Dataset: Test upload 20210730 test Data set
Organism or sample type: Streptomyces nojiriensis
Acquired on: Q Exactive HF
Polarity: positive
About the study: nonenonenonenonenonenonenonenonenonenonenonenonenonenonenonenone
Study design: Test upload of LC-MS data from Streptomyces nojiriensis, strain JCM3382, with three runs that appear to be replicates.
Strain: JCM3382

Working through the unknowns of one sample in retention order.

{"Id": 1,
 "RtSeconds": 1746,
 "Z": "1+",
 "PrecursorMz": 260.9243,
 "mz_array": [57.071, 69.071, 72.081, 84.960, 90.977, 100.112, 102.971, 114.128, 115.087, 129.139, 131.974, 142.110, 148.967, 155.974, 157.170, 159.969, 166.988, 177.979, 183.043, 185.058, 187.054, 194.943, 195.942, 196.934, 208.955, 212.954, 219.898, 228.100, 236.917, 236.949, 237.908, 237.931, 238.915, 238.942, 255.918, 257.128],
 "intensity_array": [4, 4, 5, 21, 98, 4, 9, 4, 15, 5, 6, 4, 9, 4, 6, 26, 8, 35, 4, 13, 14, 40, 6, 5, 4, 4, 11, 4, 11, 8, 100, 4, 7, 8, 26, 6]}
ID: Reads as inorganic or metal-containing ion. Confidence 0.80.

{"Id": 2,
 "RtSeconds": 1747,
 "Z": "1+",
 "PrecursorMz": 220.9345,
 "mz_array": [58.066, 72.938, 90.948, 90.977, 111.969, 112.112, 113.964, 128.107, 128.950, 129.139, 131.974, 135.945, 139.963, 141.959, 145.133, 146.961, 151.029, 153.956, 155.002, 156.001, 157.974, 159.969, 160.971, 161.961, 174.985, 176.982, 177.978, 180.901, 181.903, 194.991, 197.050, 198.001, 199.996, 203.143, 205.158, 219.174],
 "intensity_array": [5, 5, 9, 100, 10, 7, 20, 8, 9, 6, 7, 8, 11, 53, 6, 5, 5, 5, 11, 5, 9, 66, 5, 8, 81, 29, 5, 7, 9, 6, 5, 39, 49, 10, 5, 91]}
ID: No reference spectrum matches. No formula scored well.

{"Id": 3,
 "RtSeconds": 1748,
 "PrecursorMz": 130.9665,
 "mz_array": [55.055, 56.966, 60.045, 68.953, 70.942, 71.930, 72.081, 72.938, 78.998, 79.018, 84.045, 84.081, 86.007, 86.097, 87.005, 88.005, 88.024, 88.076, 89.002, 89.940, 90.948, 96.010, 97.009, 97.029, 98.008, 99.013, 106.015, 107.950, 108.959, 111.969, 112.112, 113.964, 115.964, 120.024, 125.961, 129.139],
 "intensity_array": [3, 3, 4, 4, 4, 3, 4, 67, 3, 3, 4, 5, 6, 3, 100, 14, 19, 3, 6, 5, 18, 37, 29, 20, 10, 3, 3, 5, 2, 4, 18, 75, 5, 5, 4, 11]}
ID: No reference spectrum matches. No formula scored well.

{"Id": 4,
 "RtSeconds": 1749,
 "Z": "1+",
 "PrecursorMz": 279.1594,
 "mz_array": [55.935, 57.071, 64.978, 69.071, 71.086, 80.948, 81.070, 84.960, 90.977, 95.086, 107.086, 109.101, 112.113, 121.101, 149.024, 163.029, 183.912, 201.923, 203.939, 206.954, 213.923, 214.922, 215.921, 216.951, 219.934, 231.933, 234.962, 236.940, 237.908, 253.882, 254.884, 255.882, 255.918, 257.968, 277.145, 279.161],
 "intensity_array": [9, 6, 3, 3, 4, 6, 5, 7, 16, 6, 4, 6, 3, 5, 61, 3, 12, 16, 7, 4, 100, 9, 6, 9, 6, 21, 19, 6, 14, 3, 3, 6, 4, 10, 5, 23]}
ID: Ion formula probably C16H23O4+. This spectrum alone may not be enough to confirm it. Much of the strong signal is not assigned to this ion.

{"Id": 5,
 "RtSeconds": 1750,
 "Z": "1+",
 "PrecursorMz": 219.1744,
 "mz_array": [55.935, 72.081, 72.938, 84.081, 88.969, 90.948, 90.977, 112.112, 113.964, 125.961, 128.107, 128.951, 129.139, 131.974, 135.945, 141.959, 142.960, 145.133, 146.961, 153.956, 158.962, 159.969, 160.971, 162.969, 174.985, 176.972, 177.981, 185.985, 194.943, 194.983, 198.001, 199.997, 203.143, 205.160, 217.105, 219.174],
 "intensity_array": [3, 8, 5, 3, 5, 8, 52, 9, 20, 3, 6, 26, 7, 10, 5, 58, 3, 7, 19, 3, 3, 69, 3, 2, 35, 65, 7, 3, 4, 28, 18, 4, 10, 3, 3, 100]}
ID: Ion formula probably C15H23O+. This spectrum alone may not be enough to confirm it. Much of the strong signal is not assigned to this ion.

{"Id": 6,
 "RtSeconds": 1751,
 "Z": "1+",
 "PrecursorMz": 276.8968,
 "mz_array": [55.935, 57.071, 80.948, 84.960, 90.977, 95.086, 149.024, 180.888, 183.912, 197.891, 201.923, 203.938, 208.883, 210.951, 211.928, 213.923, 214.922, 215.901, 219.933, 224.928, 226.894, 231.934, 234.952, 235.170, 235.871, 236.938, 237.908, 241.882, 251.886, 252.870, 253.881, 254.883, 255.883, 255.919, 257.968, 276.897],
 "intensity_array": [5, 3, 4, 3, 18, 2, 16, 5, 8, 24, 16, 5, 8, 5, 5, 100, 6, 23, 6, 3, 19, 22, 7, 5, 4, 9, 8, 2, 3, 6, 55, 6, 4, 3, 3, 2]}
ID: Reads as inorganic or metal-containing ion. Confidence 0.80.

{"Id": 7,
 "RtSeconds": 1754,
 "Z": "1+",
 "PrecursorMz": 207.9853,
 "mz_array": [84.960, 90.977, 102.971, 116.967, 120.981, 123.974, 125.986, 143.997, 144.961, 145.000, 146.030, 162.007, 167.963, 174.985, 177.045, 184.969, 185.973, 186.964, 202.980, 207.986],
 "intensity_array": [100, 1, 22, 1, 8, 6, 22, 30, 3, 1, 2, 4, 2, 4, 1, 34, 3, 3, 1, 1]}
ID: Reads as inorganic or metal-containing ion. Confidence 0.80.

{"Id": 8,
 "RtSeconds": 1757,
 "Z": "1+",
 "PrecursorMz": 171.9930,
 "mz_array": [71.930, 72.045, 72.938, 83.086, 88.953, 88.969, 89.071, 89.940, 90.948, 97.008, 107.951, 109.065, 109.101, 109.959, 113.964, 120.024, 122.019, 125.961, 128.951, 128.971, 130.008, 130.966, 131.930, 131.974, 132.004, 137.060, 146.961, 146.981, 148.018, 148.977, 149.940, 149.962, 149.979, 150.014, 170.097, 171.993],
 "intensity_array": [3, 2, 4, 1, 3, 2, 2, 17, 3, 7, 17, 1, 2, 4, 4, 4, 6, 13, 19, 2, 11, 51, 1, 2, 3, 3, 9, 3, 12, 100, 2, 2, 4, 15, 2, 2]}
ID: Reads as inorganic or metal-containing ion. Confidence 0.80.

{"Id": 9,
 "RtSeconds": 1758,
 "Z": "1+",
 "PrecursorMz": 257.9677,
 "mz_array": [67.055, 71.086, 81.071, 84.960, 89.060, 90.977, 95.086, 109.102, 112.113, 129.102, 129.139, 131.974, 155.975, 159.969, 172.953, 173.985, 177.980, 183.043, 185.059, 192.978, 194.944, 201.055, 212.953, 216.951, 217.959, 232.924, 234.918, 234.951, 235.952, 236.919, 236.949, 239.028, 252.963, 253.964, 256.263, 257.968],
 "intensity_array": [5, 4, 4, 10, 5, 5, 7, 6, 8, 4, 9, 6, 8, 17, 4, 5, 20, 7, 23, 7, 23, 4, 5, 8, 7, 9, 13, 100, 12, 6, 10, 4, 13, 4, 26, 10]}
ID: Reads as inorganic or metal-containing ion. Confidence 0.80.

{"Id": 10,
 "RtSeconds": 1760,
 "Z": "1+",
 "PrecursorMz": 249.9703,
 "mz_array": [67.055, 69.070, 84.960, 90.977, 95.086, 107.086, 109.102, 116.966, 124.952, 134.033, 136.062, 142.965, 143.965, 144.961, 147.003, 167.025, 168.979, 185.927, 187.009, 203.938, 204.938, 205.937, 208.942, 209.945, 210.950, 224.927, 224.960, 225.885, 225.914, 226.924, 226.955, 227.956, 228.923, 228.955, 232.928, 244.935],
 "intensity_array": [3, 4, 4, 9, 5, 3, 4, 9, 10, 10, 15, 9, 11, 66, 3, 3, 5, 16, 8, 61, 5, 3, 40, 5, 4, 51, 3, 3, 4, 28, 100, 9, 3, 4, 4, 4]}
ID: Reads as inorganic or metal-containing ion. Confidence 0.80.

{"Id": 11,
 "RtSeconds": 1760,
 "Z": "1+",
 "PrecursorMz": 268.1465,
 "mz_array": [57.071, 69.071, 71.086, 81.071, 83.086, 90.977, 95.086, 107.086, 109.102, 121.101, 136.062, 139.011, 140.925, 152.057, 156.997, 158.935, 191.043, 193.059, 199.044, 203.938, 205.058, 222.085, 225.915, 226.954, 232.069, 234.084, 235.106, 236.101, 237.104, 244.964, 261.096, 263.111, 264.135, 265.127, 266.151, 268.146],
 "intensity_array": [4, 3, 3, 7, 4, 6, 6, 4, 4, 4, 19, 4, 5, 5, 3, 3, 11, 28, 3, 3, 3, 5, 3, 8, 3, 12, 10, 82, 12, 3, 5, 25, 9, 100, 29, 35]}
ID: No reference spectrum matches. No formula scored well. Low-mass fragments fit 95.086 C7H11+.

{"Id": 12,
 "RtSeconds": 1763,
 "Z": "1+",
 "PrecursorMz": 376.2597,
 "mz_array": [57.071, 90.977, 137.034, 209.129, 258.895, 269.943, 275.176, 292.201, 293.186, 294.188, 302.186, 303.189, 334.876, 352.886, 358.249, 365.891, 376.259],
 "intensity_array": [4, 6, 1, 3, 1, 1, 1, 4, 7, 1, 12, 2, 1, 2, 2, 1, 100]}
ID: Composition C21H34N3O3+; not identified further.

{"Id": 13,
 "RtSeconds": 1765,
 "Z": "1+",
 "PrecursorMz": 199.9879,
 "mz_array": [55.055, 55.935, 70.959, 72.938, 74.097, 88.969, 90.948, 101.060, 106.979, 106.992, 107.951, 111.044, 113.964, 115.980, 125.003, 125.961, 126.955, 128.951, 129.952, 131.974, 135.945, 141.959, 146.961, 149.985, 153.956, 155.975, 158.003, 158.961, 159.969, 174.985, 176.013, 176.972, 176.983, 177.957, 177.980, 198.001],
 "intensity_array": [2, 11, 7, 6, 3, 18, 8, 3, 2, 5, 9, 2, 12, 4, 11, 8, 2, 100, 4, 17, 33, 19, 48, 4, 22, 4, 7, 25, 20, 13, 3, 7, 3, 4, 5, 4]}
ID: Reads as inorganic or metal-containing ion. Confidence 0.80.

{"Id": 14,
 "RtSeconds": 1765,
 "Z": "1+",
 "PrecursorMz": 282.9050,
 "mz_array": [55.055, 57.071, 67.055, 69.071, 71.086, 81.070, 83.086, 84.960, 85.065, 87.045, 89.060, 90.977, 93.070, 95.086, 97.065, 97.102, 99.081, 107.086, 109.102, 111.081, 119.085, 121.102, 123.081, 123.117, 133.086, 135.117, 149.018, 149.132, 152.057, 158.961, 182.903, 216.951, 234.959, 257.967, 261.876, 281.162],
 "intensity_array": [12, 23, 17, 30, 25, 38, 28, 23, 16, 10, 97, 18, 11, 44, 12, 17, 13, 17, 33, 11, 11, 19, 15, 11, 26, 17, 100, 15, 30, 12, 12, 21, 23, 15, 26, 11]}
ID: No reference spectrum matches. No formula scored well. Low-mass fragments fit 81.070 C6H9+.

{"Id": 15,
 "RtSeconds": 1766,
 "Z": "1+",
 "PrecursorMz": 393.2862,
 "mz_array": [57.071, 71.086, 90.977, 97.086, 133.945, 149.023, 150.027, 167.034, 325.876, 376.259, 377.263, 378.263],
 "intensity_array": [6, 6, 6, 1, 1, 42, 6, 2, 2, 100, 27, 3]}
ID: Main product ions: 376.259 C21H34N3O3+, 149.023 C8H5O3+. Ion formula probably C21H37N4O3+. Confidence 0.64.
Candidates for C21H33N3O3 [M+NH4]+, with the chance of each: CC(C)(C)C(=O)Nc1cc(NC(=O)C(C)(C)C)cc(NC(=O)C(C)(C)C)c1 (25%); something else (75%)
